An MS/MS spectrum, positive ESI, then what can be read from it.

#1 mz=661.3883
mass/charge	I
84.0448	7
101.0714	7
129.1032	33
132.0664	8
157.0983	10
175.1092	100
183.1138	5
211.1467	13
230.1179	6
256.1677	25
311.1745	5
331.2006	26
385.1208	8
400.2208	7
Best ion formula, uncertain: C28H53N8O10+. Another ion of the same compound would help confirm this. Elutes at 124 s.

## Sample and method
Organism: Burkholderia
MS platform: Orbitrap ID-X
Sample: medium: 2S4G; method: Orbitrap ID-X LC-MS/MS; extract: butanol
Data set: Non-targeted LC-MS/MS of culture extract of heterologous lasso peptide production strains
